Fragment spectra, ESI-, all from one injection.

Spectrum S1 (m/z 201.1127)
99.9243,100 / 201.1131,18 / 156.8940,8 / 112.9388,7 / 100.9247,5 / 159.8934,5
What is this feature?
Reads as inorganic or metal-containing ion. (p = 0.80) The spectrum may be mixed. Retention time: 40.8 min. Collision energy 21.5.

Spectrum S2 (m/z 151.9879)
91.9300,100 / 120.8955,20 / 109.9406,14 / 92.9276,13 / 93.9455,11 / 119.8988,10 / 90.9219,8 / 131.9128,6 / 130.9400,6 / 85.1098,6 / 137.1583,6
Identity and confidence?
Reads as inorganic or metal-containing ion. (p = 0.80). Retention time: 40.8 min. Collision energy 21.5.

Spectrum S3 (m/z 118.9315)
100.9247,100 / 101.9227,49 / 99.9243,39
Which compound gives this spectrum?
Reads as inorganic or metal-containing ion. (p = 0.80) The spectrum may be mixed. Retention time: 40.8 min. Collision energy 21.5.

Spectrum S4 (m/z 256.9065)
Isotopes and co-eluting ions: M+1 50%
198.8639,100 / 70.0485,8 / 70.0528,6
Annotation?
Reads as inorganic or metal-containing ion. A better scan would help confirm this. (p = 0.78). Retention time: 40.8 min. Collision energy 21.5.

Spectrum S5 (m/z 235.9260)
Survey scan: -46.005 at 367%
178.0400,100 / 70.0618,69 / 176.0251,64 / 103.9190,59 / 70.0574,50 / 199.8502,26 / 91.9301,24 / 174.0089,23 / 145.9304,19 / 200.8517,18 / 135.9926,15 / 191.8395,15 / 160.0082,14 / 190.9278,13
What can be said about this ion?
Reads as inorganic or metal-containing ion. A better scan would help confirm this. (p = 0.78). Retention time: 40.8 min. Collision energy 21.5.

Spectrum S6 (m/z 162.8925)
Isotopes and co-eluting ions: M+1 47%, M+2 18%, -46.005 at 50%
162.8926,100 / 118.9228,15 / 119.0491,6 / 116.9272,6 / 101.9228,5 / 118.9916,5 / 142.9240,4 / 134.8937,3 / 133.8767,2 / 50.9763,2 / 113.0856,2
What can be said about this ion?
Reads as inorganic or metal-containing ion. A better scan would help confirm this. (p = 0.78). Retention time: 40.8 min. Collision energy 21.5.

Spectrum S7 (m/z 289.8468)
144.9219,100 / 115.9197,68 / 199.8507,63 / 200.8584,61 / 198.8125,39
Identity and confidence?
Reads as inorganic or metal-containing ion. (p = 0.80). Retention time: 40.8 min. Collision energy 21.5.

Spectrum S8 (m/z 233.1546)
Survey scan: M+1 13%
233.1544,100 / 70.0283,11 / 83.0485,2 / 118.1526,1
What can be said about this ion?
Best ion formula, uncertain: C15H21O2-. A better scan would help confirm this. Retention time: 40.8 min. Collision energy 21.5.

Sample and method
Sample origin: Solanum lycopersicum
Mass spectrometer: Thermo Q Exactive Plus Orbitrap
Preparation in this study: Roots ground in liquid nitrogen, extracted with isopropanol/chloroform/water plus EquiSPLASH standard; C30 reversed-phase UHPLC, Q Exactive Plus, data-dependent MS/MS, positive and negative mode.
Treatment: control (no waterlogging)
Strain: Moneymaker
Method: C30 reversed phase, negative mode
Material: roots
Extract: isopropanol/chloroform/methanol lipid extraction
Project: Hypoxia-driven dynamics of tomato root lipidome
